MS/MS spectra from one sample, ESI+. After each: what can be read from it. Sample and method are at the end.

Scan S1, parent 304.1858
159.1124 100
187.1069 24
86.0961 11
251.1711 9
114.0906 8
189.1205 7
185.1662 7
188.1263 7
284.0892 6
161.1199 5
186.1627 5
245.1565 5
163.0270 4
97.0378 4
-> Low-mass fragments fit 86.0961 C5H12N+. Formula candidates: C13H26N3O5+ 0.25. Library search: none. Eluted at 50 s.

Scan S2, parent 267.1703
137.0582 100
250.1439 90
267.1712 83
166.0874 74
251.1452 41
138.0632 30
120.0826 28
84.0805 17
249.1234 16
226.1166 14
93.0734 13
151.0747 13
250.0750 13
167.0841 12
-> C14H23N2O3+; most likely C14H22N2O3 as [M+H]+. No structure assigned. Eluted at 55 s.

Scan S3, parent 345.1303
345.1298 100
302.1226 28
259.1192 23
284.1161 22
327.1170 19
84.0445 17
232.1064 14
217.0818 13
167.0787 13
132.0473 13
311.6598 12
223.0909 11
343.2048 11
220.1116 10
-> Neutral losses: HNCO to 302.1226. Low-mass fragments fit 84.0445 C4H6NO+. Formula candidates: C15H25N2O3S2+ 0.11. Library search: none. Eluted at 57 s.

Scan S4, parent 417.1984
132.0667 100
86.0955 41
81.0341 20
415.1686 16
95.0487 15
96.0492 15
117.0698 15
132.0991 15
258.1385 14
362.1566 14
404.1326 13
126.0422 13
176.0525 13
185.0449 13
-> Low-mass fragments fit 117.0698 C9H9+, 86.0955 C5H12N+, 81.0341 C5H5O+. No formula scored well. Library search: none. Eluted at 60 s.

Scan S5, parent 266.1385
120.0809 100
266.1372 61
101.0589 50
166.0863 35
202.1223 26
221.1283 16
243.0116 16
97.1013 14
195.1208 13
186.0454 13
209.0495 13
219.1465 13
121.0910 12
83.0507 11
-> Ion formula probably C14H20NO4+. Estimated probability 0.80. Eluted at 62 s.
Peak assignments: m/z 97.1013 C7H13+ loss of C7H7NO4; m/z 101.0589 C5H9O2+ loss of C9H11NO2; m/z 120.0809 C8H10N+ loss of C6H10O4; m/z 166.0863 C9H12NO2+ loss of C5H8O2; m/z 202.1223 C13H16NO+ loss of CH2O2 + H2O; m/z 266.1372 precursor

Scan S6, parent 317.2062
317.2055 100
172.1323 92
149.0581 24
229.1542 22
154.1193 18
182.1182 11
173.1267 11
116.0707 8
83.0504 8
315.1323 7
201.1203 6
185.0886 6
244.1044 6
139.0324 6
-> Ion formula probably C15H29N2O5+. Estimated probability 0.52. Eluted at 74 s.
Peak assignments: m/z 116.0707 C5H10NO2+; m/z 149.0581 C9H9O2+ loss of C6H20N2O3; m/z 172.1323 C9H18NO2+ loss of C6H11NO3; m/z 173.1267 C8H17N2O2+ loss of C7H12O3; m/z 182.1182 C10H16NO2+ loss of C5H13NO3; m/z 229.1542 C11H21N2O3+ loss of C4H8O2; m/z 317.2055 precursor

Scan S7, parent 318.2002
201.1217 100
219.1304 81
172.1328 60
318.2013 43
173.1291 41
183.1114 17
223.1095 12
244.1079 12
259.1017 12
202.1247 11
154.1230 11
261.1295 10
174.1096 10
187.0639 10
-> Low-mass fragments fit 154.1230 C9H16NO+. No formula scored well. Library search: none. Eluted at 78 s.

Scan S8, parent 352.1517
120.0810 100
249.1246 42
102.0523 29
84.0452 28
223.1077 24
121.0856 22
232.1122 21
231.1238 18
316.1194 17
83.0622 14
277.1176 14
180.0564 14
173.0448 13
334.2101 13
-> [M+H]+ of C16H21N3O6; a weak lead is Glu-Phe-Gly, NC(CCC(=O)O)C(=O)NC(Cc1ccccc1)C(=O)NCC(=O)O or something close to it. Estimated probability 0.50. Eluted at 82 s.
Ranked candidates for C16H21N3O6 [M+H]+: 35% Glu-Phe-Gly, NC(CCC(=O)O)C(=O)NC(Cc1ccccc1)C(=O)NCC(=O)O; 11% Glu-Gly-Phe, NC(CCC(=O)O)C(=O)NCC(=O)NC(Cc1ccccc1)C(=O)O; 5% Phe-Glu-Gly, NC(Cc1ccccc1)C(=O)NC(CCC(=O)O)C(=O)NCC(=O)O; 49% other
Peak assignments: m/z 84.0452 C4H6NO+; m/z 120.0810 C8H10N+; m/z 173.0448 C7H9O5+ loss of C9H13N3O; m/z 223.1077 C11H15N2O3+ loss of C5H7NO3; m/z 231.1238 C14H17NO2+•; m/z 277.1176 C14H17N2O4+ loss of C2H5NO2

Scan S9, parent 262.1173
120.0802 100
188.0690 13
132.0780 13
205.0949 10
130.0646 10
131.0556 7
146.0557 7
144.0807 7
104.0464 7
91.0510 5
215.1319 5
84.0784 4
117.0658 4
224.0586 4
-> C13H16N3O3+; most likely C13H15N3O3 as [M+H]+. No structure assigned. Estimated probability 0.79. Eluted at 87 s.
Ranked candidates for C13H15N3O3 [M+H]+: 49% Glycyl-tryptophan, NCC(=O)NC(Cc1c[nH]c2ccccc12)C(=O)O; 51% other
Peak assignments: m/z 91.0510 C2H7N2O2+ loss of C11H9NO; m/z 117.0658 C4H9N2O2+ loss of C9H7NO; m/z 120.0802 C8H10N+ loss of C5H6N2O3; m/z 130.0646 C9H8N+ loss of C4H8N2O3; m/z 144.0807 C10H10N+ loss of C3H6N2O3; m/z 146.0557 C4H8N3O3+ loss of C9H8; m/z 188.0690 C11H10NO2+ loss of C2H6N2O; m/z 205.0949 C11H13N2O2+ loss of C2H3NO

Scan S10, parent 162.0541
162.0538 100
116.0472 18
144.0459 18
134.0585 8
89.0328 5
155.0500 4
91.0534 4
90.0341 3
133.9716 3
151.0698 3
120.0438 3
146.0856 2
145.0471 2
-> Composition C9H8NO2+; not identified further. A better scan would help confirm this. Eluted at 87 s.

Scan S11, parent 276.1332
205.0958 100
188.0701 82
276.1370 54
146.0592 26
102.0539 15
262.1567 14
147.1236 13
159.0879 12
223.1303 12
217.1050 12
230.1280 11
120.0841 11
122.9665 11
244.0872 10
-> Neutral losses: CH2O2 to 230.1280. Formula candidates: C14H18N3O3+ 0.89. Top candidate: [M+H]+ of C14H17N3O3. If C14H18N3O3+: assigned ions: 230.1280 C13H16N3O+, 205.0958 C11H13N2O2+, 188.0701 C11H10NO2+, 146.0592 C9H8NO+, 102.0539 C4H8NO2+. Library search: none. Eluted at 92 s.

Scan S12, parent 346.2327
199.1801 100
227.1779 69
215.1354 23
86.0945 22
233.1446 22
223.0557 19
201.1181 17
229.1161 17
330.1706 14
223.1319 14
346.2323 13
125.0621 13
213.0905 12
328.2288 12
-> Ion formula probably C16H32N3O5+. Much of the strong signal is not assigned to this ion. Eluted at 99 s.

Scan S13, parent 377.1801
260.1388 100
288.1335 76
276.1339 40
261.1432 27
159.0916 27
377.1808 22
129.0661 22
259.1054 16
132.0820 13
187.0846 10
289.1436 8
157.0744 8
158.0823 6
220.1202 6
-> Ion formula probably C18H25N4O5+. Estimated probability 0.66. Eluted at 107 s.
Ranked candidates for C18H24N4O5 [M+H]+: 34% CC(NC(=O)C(Cc1c[nH]c2ccccc12)NC(=O)C(N)C(C)O)C(=O)O; 19% CC(C)CC(NC(=O)N1CC(=O)Nc2ccccc21)C(=O)NC(C)C(=O)O; 47% other
Peak assignments: m/z 129.0661 C5H9N2O2+; m/z 157.0744 C10H9N2+; m/z 159.0916 C10H11N2+; m/z 187.0846 C11H11N2O+ loss of C7H14N2O4; m/z 259.1054 C14H15N2O3+ loss of C4H10N2O2; m/z 260.1388 C14H18N3O2+ loss of C4H7NO3; m/z 276.1339 C14H18N3O3+ loss of C4H7NO2; m/z 288.1335 C15H18N3O3+ loss of C3H7NO2; m/z 377.1808 precursor

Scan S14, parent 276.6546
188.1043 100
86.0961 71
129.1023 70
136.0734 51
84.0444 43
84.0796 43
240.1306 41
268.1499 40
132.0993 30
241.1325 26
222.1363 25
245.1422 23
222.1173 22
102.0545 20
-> No formula scored well. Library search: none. Eluted at 121 s.

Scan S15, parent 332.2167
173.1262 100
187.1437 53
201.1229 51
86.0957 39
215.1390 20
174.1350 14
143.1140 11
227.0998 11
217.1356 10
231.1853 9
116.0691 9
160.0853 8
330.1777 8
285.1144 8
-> Ion formula probably C15H30N3O5+. Estimated probability 0.65. Eluted at 129 s.
Ranked candidates for C15H29N3O5 [M+H]+: 20% Ser-Leu-Leu, CC(C)CC(NC(=O)C(CC(C)C)NC(=O)C(N)CO)C(=O)O; 10% Ser-Ile-Ile, CCC(C)C(NC(=O)C(NC(=O)C(N)CO)C(C)CC)C(=O)O; 5% Ser-Ile-Leu, CCC(C)C(NC(=O)C(N)CO)C(=O)NC(CC(C)C)C(=O)O; 5% Thr-Val-Ile, CCC(C)C(NC(=O)C(NC(=O)C(N)C(C)O)C(C)C)C(=O)O; 5% Thr-Val-Leu, CC(C)CC(NC(=O)C(NC(=O)C(N)C(C)O)C(C)C)C(=O)O; 55% other
Peak assignments: m/z 86.0957 C5H12N+; m/z 116.0691 C5H10NO2+; m/z 160.0853 C9H10N3+ loss of C6H20O5; m/z 187.1437 C9H19N2O2+ loss of C6H11NO3; m/z 201.1229 C9H17N2O3+ loss of C6H13NO2; m/z 215.1390 C10H19N2O3+ loss of C5H11NO2

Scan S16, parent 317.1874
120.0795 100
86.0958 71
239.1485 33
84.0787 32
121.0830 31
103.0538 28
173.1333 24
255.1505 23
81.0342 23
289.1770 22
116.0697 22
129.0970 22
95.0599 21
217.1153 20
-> Low-mass fragments fit 116.0697 C5H10NO2+, 103.0538 C8H7+, 95.0599 C5H7N2+, 86.0958 C5H12N+, 81.0342 C5H5O+. No formula scored well. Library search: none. Eluted at 133 s.

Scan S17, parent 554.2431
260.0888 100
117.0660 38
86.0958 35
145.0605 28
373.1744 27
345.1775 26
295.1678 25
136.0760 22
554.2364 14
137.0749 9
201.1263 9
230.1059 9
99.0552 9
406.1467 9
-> Low-mass fragments fit 136.0760 C8H10NO+, 99.0552 C4H7N2O+, 86.0958 C5H12N+. No formula scored well. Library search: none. Eluted at 135 s.

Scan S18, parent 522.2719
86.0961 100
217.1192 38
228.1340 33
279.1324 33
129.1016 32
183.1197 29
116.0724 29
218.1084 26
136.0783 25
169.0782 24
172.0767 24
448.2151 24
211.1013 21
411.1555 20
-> Low-mass fragments fit 86.0961 C5H12N+. No formula scored well. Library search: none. Eluted at 136 s.

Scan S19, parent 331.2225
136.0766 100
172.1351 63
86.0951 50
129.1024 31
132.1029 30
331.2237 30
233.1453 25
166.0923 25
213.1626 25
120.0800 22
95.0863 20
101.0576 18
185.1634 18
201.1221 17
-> Neutral losses: C6H10O4 to 185.1634. Low-mass fragments fit 129.1024 C6H13N2O+, 120.0800 C8H10N+, 95.0863 C7H11+, 86.0951 C5H12N+. No formula scored well. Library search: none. Eluted at 140 s.

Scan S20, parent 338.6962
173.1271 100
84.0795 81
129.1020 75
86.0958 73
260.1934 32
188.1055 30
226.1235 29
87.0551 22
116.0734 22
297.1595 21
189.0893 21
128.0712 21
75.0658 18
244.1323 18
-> Low-mass fragments fit 128.0712 C6H10NO2+, 87.0551 C3H7N2O+, 86.0958 C5H12N+, 84.0795 C5H10N+. No formula scored well. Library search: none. Eluted at 142 s.

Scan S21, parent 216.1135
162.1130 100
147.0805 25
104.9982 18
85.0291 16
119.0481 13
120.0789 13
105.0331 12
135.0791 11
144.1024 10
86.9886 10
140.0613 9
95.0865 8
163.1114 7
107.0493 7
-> No formula scored well. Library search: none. Eluted at 142 s.

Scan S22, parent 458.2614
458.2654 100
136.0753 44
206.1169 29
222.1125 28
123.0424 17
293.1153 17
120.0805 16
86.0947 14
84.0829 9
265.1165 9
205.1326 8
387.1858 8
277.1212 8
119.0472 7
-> Low-mass fragments fit 120.0805 C8H10N+. No formula scored well. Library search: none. Eluted at 144 s.

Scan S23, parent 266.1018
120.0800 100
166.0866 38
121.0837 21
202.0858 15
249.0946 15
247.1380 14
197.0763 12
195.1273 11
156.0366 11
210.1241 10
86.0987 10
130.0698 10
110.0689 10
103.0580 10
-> [M+H]+ of C13H15NO5; a weak lead is N-succinyl-phenylalanine, O=C(O)CCC(=O)NC(Cc1ccccc1)C(=O)O or something close to it. Class: Carboxylic acids and derivatives. Estimated probability 0.50. Eluted at 150 s.
Ranked candidates for C13H15NO5 [M+H]+: 40% N-succinyl-phenylalanine, O=C(O)CCC(=O)NC(Cc1ccccc1)C(=O)O; 4% CC(C(=O)O)C(=O)NC(Cc1ccccc1)C(=O)O; 56% other
Peak assignments: m/z 120.0800 C8H10N+ loss of C5H6O5; m/z 166.0866 C9H12NO2+ loss of C4H4O3; m/z 202.0858 C12H12NO2+ loss of CH2O2 + H2O

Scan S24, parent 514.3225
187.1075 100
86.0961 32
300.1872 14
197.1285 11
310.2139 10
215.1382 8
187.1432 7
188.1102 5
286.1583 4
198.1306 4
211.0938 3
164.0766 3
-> Ion formula probably C24H44N5O7+. Estimated probability 0.67. Eluted at 152 s.
Peak assignments: m/z 86.0961 C5H12N+; m/z 187.1075 C8H15N2O3+; m/z 187.1432 C9H19N2O2+; m/z 197.1285 C10H17N2O2+; m/z 215.1382 C10H19N2O3+; m/z 300.1872 C9H26N5O6+; m/z 310.2139 C21H28NO+

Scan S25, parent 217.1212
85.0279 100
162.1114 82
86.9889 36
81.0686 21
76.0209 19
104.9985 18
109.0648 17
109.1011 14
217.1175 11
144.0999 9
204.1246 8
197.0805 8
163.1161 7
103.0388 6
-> Low-mass fragments fit 109.1011 C8H13+, 85.0279 C4H5O2+. No formula scored well. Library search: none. Eluted at 154 s.

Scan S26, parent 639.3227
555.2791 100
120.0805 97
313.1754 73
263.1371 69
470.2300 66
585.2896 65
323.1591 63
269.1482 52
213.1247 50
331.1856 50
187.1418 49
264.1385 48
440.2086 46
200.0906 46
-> Neutral losses: 3 H2O to 585.2896. Low-mass fragments fit 120.0805 C8H10N+. No formula scored well. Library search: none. Eluted at 154 s.

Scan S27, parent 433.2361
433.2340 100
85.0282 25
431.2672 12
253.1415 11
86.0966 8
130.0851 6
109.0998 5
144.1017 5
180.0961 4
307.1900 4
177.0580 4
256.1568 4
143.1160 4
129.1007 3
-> Low-mass fragments fit 86.0966 C5H12N+, 85.0282 C4H5O2+. No formula scored well. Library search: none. Eluted at 154 s.

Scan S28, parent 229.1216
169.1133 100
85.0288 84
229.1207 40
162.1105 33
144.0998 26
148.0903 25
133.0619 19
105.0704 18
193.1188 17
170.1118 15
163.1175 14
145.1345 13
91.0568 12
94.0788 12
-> Low-mass fragments fit 105.0704 C8H9+, 85.0288 C4H5O2+. No formula scored well. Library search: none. Eluted at 155 s.

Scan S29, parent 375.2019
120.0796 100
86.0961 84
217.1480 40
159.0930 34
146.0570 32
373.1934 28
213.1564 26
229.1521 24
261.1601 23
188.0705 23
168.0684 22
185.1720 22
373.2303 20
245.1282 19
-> Ion formula probably C19H27N4O4+. Another ion of the same compound would help confirm this. Estimated probability 0.58. Eluted at 156 s.
Peak assignments: m/z 86.0961 C5H12N+; m/z 120.0796 C8H10N+; m/z 168.0684 C11H8N2+•; m/z 188.0705 C11H10NO2+ loss of C8H17N3O2; m/z 229.1521 C11H21N2O3+ loss of C8H6N2O; m/z 245.1282 C14H17N2O2+ loss of C5H10N2O2; m/z 261.1601 C15H21N2O2+ loss of C4H6N2O2

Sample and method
Source: Homo sapiens
Acquired on: maXis
This injection: material: feces; clinical group: liver cirrhosis; method: reverse phase C18, ESI positive, maXis II; extract: methanol-water (1:1)
Project: twin study
